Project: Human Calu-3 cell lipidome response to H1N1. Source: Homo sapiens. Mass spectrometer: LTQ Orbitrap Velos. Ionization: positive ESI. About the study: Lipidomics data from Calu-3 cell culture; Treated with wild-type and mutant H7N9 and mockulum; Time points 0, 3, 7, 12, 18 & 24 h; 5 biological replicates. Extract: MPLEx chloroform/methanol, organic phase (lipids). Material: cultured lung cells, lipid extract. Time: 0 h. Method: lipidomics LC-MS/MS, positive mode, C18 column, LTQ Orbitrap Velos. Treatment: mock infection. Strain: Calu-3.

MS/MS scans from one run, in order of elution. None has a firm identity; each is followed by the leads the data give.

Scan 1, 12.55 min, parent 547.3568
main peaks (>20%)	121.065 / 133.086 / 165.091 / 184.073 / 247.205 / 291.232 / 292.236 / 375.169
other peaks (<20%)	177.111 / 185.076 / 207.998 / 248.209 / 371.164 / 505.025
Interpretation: Fragments with one fitting formula: 133.086 C6H13O3+, 121.065 C8H9O+.

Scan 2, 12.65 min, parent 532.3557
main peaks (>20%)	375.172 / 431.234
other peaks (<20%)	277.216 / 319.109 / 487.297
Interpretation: Neutral losses: C2H7N to 487.297. Tentative formulas, best first: C31H51NO4P+, score 0.84. Top candidate: [M+H]+ of C31H50NO4P. Assuming C31H51NO4P+: assigned ions: 487.297 C29H44O4P+, 431.234 C25H36O4P+, 375.172 C21H28O4P+, 319.109 C17H20O4P+.

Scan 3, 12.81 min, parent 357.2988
main peaks (>20%)	105.034 [C7H5O+] / 217.101
other peaks (<20%)	91.054 [C7H7+] / 115.039 [C5H7O3+]
Interpretation: Tentative composition C21H41O4+. This scan alone may not settle the call.

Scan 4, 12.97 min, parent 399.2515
main peaks (>20%)	111.044 [C6H7O2+] / 143.010 [C2H8O5P+] / 193.101 / 199.073 [C6H16O5P+]
other peaks (<20%)	91.054 [C7H7+] / 98.984 [H4O4P+] / 101.060 [C5H9O2+] / 101.096 [C6H13O+] / 129.055 [C6H9O3+] / 167.085 [C13H11+] / 217.101 / 296.295 / 299.162 [C12H28O6P+ loss of C6H12O] / 339.220
Interpretation: Likely Tri(butoxyethyl)phosphate, CCCCOCCOP(=O)(OCCOCCCC)OCCOCCCC or a close isomer (C18H39O7P, [M+H]+).
Ranked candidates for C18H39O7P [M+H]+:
Tri(butoxyethyl)phosphate, CCCCOCCOP(=O)(OCCOCCCC)OCCOCCCC: 42%
not listed: 58%

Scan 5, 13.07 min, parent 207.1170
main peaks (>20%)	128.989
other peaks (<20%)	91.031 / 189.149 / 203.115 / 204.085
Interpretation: Composition C16H15+; not identified further. This scan alone may not settle the call. Much of the strong signal is not assigned to this ion.

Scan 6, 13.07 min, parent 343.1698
main peaks (>20%)	105.034 [C7H5O+] / 205.101 [C16H13+ loss of C8H10O2]
other peaks (<20%)	91.054 [C7H7+] / 105.070 [C8H9+] / 117.070 [C9H9+] / 223.112 [C16H15O+ loss of C8H8O] / 287.107 [C20H15O2+ loss of C4H8]
Interpretation: C24H23O2+; most likely C24H22O2 as [M+H]+. No structure assigned.
Ranked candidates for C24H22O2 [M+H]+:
1,3,6-triphenylhexane-1,6-dione, O=C(CCC(CC(=O)c1ccccc1)c1ccccc1)c1ccccc1: 9%
O=C(CC(C(=O)CCc1ccccc1)c1ccccc1)c1ccccc1 (in silico): 5%
not listed: 86%

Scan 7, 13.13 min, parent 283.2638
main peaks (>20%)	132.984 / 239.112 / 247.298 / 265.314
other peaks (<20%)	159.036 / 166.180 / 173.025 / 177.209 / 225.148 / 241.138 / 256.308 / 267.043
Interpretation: Composition C18H35O2+; not identified further. This scan alone may not settle the call.

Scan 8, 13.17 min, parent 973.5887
main peaks (>20%)	375.172 [C21H28O4P+] / 431.235 [C25H36O4P+]
other peaks (<20%)	319.110 [C17H20O4P+] / 487.299
Interpretation: Tentative composition C58H87O8P2+.
Ranked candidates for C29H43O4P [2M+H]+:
CC(C)(C)c1cc2c(c(C(C)(C)C)c1)OP(=O)(O)Oc1c(cc(C(C)(C)C)cc1C(C)(C)C)C2: 30%
not listed: 70%

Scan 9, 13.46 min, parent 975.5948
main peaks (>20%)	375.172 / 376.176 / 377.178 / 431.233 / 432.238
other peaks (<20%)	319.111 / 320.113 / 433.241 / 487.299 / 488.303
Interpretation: Tentative composition C58H87O8P2+. The selected precursor is its M+2 isotope peak.

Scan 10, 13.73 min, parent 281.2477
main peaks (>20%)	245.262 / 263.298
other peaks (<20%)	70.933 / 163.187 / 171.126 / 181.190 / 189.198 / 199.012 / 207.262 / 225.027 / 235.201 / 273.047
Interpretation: Composition C18H33O2+; not identified further. This scan alone may not settle the call. Much of the strong signal is not assigned to this ion.

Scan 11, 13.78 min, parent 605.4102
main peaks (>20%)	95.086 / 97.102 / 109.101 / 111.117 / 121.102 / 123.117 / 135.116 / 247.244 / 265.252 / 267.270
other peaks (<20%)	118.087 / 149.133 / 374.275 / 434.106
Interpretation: Fragments with one fitting formula: 149.133 C11H17+, 135.116 C10H15+, 123.117 C9H15+, 121.102 C9H13+, 118.087 C5H12NO2+, 111.117 C8H15+, 109.101 C8H13+, 97.102 C7H13+, 95.086 C7H11+.

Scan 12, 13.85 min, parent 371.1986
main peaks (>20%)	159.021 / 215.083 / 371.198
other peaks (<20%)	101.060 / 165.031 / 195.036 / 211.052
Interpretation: Reads as metal adduct ion.

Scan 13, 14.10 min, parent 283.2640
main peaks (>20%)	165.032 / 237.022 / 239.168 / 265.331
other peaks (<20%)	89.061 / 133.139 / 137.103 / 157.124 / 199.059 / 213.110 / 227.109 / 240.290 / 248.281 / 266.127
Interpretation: Composition C18H35O2+; not identified further. This scan alone may not settle the call. Much of the strong signal is not assigned to this ion.

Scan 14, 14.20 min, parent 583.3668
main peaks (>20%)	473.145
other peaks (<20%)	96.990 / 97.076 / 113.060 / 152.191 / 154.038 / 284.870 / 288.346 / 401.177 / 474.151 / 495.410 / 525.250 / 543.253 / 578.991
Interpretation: Fragments with one fitting formula: 113.060 C6H9O2+, 97.076 C5H9N2+.

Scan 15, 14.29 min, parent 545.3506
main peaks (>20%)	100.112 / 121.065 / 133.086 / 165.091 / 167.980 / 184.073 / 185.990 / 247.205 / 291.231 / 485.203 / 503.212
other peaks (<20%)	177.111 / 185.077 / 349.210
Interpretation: Fragments with one fitting formula: 133.086 C6H13O3+, 121.065 C8H9O+, 100.112 C6H14N+.

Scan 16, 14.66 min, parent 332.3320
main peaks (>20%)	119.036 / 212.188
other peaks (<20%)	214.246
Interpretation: Composition C23H42N+; not identified further. This scan alone may not settle the call.

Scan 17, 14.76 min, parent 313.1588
main peaks (>20%)	91.054 [C7H7+] / 105.034 [C7H5O+] / 107.049 [C7H7O+] / 117.070 [C9H9+ loss of C14H12O]
other peaks (<20%)	111.044 / 115.054 [C9H7+ loss of C14H14O] / 193.101 [C15H13+ loss of C8H8O] / 217.101 [C17H13+ loss of C6H8O] / 235.112 [C17H15O+ loss of C6H6] / 295.112 / 295.148 [C23H19+ loss of H2O] / 313.156 [C23H21O+ precursor]
Interpretation: C23H21O+; most likely C23H20O as [M+H]+. No structure assigned.

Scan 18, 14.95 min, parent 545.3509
main peaks (>20%)	104.107 [C5H14NO+] / 184.073 [C5H15NO4P+] / 185.077 / 545.344
other peaks (<20%)	105.110 / 146.983 / 527.332
Interpretation: Tentative composition C31H50N2O4P+. This ion alone may not settle the call.

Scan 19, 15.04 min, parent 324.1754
main peaks (>20%)	232.112 [C17H14N+ loss of C7H8] / 233.120 [C17H15N+•] / 324.174 [C24H22N+ precursor]
other peaks (<20%)	105.034 / 247.075
Interpretation: C24H22N+; most likely C24H21N as [M+H]+. No structure assigned.

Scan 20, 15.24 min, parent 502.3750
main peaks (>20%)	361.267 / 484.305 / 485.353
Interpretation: Tentative composition C27H52NO7+. This scan alone may not settle the call.

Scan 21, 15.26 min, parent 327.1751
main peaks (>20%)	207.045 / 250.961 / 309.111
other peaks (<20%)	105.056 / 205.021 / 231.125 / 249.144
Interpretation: Tentative composition C24H23O+. This scan alone may not settle the call. Much of the strong signal is not assigned to this ion.

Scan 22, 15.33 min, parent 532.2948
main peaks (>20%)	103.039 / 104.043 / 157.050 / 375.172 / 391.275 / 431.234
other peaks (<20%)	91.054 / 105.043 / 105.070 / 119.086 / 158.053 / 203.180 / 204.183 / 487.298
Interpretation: Neutral losses: C2H8NO4P to 391.275. Fragments with one fitting formula: 157.050 C7H9O4+, 119.086 C9H11+, 105.070 C8H9+, 103.039 C4H7O3+, 91.054 C7H7+.

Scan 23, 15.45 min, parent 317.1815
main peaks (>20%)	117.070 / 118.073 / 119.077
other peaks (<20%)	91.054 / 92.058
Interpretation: Fragments with one fitting formula: 117.070 C9H9+, 91.054 C7H7+.

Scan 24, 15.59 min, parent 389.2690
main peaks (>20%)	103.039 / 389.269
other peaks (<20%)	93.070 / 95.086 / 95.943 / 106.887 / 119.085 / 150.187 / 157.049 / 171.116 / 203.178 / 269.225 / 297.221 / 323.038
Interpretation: Tentative formulas, best first: C24H37O4+, score 0.87. Assuming C24H37O4+: main product ions: 297.221 C21H29O+, 269.225 C20H29+, 157.049 C7H9O4+, 119.085 C9H11+, 103.039 C4H7O3+, 95.086 C7H11+, 93.070 C7H9+.

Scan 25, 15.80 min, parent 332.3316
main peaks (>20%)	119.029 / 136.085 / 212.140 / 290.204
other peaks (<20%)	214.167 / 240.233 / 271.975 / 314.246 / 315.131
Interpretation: Composition C23H42N+; not identified further. This scan alone may not settle the call.

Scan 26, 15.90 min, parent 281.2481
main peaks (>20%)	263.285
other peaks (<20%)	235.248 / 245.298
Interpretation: Composition C18H33O2+; not identified further. This scan alone may not settle the call. Much of the strong signal is not assigned to this ion.

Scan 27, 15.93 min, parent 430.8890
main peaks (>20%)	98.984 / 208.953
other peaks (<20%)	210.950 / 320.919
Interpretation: Reads as inorganic or metal-containing ion.

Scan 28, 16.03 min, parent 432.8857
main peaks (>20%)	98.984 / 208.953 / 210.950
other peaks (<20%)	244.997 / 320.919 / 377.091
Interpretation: Reads as inorganic or metal-containing ion.

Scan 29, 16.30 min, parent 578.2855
main peaks (>20%)	120.966 / 164.008 [C2H8NNaO4P+] / 415.284 [C26H39O4+ loss of C2H7NNaO4P] / 437.266 [C26H38NaO4+ loss of C2H8NO4P] / 489.237 [C25H39NaO6P+ loss of C3H7NO2] / 535.242 [C26H41NaO8P+ loss of C2H5N]
other peaks (<20%)	145.998 [C2H6NNaO3P+] / 222.998 [C4H9NaO7P+]
Interpretation: Tentative composition C28H46NNaO8P+.
